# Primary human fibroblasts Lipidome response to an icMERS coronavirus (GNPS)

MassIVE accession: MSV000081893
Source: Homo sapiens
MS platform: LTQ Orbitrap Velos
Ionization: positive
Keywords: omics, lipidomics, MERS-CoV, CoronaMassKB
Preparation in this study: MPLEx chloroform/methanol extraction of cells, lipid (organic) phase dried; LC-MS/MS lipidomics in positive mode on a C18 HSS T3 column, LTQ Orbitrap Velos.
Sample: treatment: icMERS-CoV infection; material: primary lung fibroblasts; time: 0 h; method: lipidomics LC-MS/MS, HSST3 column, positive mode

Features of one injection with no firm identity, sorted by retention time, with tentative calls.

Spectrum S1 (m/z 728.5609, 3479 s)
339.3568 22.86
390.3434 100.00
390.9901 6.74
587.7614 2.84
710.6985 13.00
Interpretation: Tentatively the lipid PE 36:1 (C41H80NO8P, [M+H-H2O]+). A better scan would help confirm this. Confidence 0.69.

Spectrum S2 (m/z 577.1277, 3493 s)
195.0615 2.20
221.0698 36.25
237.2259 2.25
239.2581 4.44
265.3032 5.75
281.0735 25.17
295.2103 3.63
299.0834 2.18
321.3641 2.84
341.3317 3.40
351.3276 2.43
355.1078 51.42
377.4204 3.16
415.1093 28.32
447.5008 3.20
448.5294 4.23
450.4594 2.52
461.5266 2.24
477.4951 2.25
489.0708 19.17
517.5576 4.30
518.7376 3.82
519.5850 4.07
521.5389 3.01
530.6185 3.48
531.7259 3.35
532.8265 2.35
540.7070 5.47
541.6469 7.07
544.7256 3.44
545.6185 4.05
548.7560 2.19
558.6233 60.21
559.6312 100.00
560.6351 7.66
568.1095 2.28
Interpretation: Reads as siloxane background ion. A better scan would help confirm this. Confidence 0.93.

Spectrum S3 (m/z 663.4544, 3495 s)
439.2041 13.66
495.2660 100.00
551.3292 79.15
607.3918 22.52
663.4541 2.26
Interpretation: [M+H]+ of C42H63O4P; probably Tris(2,4-di-tert-butylphenyl)phosphate, CC(C)(C)c1ccc(OP(=O)(Oc2ccc(C(C)(C)C)cc2C(C)(C)C)Oc2ccc(C(C)(C)C)cc2C(C)(C)C)c(C(C)(C)C)c1 or a near isomer. Likely class: Organic phosphoric acids and derivatives. Confidence 0.75.
Candidates for C42H63O4P [M+H]+, with the chance of each: 0.40 Tris(2,4-di-tert-butylphenyl)phosphate, CC(C)(C)c1ccc(OP(=O)(Oc2ccc(C(C)(C)C)cc2C(C)(C)C)Oc2ccc(C(C)(C)C)cc2C(C)(C)C)c(C(C)(C)C)c1 | 0.04 tris(3,5-ditert-butylphenyl) phosphate, CC(C)(C)c1cc(OP(=O)(Oc2cc(C(C)(C)C)cc(C(C)(C)C)c2)Oc2cc(C(C)(C)C)cc(C(C)(C)C)c2)cc(C(C)(C)C)c1 | 0.56 something else
Annotated peaks: m/z 439.2041 C26H32O4P+ | m/z 495.2660 C30H40O4P+ | m/z 551.3292 C34H48O4P+ | m/z 607.3918 C38H56O4P+ | m/z 663.4541 C42H64O4P+ (precursor)

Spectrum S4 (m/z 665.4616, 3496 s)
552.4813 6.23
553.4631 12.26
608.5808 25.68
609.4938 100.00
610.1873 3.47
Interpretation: The ion is C42H64O4P+. The selected precursor is its M+2 isotope peak.

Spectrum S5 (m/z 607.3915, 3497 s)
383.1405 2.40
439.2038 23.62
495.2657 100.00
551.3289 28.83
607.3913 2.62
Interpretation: C38H56O4P+; most likely C38H55O4P as [M+H]+. No structure assigned. Likely class: Organic phosphoric acids and derivatives. Confidence 0.88.
Candidates for C38H55O4P [M+H]+, with the chance of each: 0.16 CC(C)(C)c1ccc(OP(=O)(Oc2ccc(C(C)(C)C)cc2C(C)(C)C)Oc2ccc(C(C)(C)C)cc2C(C)(C)C)cc1 (in silico) | 0.04 (2-tert-butylphenyl) bis(2,4-ditert-butylphenyl) phosphate, CC(C)(C)c1ccc(OP(=O)(Oc2ccccc2C(C)(C)C)Oc2ccc(C(C)(C)C)cc2C(C)(C)C)c(C(C)(C)C)c1 | 0.80 something else
Annotated peaks: m/z 439.2038 C26H32O4P+ | m/z 495.2657 C30H40O4P+ | m/z 551.3289 C34H48O4P+ | m/z 607.3913 C38H56O4P+ (precursor)

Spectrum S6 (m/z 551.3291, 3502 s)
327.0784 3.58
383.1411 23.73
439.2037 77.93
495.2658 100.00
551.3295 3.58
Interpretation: [M+H]+ of C34H47O4P; a weak lead is bis(2,4-ditert-butylphenyl) phenyl phosphate, CC(C)(C)c1ccc(OP(=O)(Oc2ccccc2)Oc2ccc(C(C)(C)C)cc2C(C)(C)C)c(C(C)(C)C)c1 or something close to it. Likely class: Organic phosphoric acids and derivatives. Confidence 0.52.
Candidates for C34H47O4P [M+H]+, with the chance of each: 0.36 bis(2,4-ditert-butylphenyl) phenyl phosphate, CC(C)(C)c1ccc(OP(=O)(Oc2ccccc2)Oc2ccc(C(C)(C)C)cc2C(C)(C)C)c(C(C)(C)C)c1 | 0.64 something else
Annotated peaks: m/z 383.1411 C22H24O4P+ | m/z 439.2037 C26H32O4P+ | m/z 495.2658 C30H40O4P+ | m/z 551.3295 C34H48O4P+ (precursor)

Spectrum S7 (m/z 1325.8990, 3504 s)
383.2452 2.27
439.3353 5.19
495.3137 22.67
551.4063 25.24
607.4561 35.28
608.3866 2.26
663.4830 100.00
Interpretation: Best ion formula, uncertain: C84H127O8P2+. This ion alone may not settle the call. Some main peaks are unassigned, so the spectrum may be mixed.

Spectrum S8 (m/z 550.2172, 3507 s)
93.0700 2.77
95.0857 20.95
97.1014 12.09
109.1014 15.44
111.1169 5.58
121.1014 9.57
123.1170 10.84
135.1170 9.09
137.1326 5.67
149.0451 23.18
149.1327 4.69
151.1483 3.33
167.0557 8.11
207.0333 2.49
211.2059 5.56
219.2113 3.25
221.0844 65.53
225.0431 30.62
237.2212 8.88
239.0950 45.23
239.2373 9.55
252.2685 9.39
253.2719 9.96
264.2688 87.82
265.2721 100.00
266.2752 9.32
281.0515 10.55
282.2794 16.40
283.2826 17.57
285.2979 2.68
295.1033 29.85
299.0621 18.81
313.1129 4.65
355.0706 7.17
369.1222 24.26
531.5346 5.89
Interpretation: Low-mass fragments fit 137.1326 C10H17+, 135.1170 C10H15+, 123.1170 C9H15+, 121.1014 C9H13+, 111.1169 C8H15+, 109.1014 C8H13+, 97.1014 C7H13+, 95.0857 C7H11+. Formula: undetermined. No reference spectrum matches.

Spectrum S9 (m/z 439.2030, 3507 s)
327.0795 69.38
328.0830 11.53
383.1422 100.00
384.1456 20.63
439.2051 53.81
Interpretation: C26H32O4P+; most likely C26H31O4P as [M+H]+. No structure assigned. Confidence 0.78.
Candidates for C26H31O4P [M+H]+, with the chance of each: 0.30 bis(4-tert-butylphenyl) phenyl phosphate, CC(C)(C)c1ccc(OP(=O)(Oc2ccccc2)Oc2ccc(C(C)(C)C)cc2)cc1 | 0.12 bis(2-tert-butylphenyl) phenyl phosphate, CC(C)(C)c1ccccc1OP(=O)(Oc1ccccc1)Oc1ccccc1C(C)(C)C | 0.03 (2,4-ditert-butylphenyl) diphenyl phosphate, CC(C)(C)c1ccc(OP(=O)(Oc2ccccc2)Oc2ccccc2)c(C(C)(C)C)c1 | 0.55 something else
Annotated peaks: m/z 327.0795 C18H16O4P+ | m/z 383.1422 C22H24O4P+ | m/z 439.2051 C26H32O4P+ (precursor)

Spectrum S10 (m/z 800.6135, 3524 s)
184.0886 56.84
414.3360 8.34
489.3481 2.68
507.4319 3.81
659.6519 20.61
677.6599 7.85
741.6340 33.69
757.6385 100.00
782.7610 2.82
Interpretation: Best ion formula, uncertain: C45H87NO8P+. A better scan would help confirm this.

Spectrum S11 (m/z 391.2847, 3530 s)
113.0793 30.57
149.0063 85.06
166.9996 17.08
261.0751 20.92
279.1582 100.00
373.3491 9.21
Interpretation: Best ion formula, uncertain: C24H39O4+. Some main peaks are unassigned, so the spectrum may be mixed.

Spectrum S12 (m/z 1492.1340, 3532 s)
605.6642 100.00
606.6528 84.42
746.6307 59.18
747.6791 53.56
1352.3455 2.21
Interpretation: Best ion formula, uncertain: C82H161N2O16P2+. This ion alone may not settle the call. Some main peaks are unassigned, so the spectrum may be mixed.

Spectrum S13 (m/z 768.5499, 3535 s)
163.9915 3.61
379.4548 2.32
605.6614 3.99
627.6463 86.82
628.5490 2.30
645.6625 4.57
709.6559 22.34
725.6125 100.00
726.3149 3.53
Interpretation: The ion is C41H80NNaO8P+. A better scan would help confirm this. Some main peaks are unassigned, so the spectrum may be mixed.

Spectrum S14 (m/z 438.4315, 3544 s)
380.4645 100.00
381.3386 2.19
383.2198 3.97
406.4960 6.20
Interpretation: Best ion formula, uncertain: C28H56NO2+. Some main peaks are unassigned, so the spectrum may be mixed.

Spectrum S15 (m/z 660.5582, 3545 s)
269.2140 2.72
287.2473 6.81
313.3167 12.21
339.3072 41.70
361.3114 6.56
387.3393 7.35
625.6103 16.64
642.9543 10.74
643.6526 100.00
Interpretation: The ion is C41H74NO5+. A better scan would help confirm this. Some main peaks are unassigned, so the spectrum may be mixed.

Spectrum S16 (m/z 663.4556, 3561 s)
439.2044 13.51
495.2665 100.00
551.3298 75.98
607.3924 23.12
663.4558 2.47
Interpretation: [M+H]+ of C42H63O4P; probably Tris(2,4-di-tert-butylphenyl)phosphate, CC(C)(C)c1ccc(OP(=O)(Oc2ccc(C(C)(C)C)cc2C(C)(C)C)Oc2ccc(C(C)(C)C)cc2C(C)(C)C)c(C(C)(C)C)c1 or a near isomer. Likely class: Organic phosphoric acids and derivatives. Confidence 0.75.
Candidates for C42H63O4P [M+H]+, with the chance of each: 0.40 Tris(2,4-di-tert-butylphenyl)phosphate, CC(C)(C)c1ccc(OP(=O)(Oc2ccc(C(C)(C)C)cc2C(C)(C)C)Oc2ccc(C(C)(C)C)cc2C(C)(C)C)c(C(C)(C)C)c1 | 0.04 tris(3,5-ditert-butylphenyl) phosphate, CC(C)(C)c1cc(OP(=O)(Oc2cc(C(C)(C)C)cc(C(C)(C)C)c2)Oc2cc(C(C)(C)C)cc(C(C)(C)C)c2)cc(C(C)(C)C)c1 | 0.56 something else
Annotated peaks: m/z 439.2044 C26H32O4P+ | m/z 495.2665 C30H40O4P+ | m/z 551.3298 C34H48O4P+ | m/z 607.3924 C38H56O4P+ | m/z 663.4558 C42H64O4P+ (precursor)
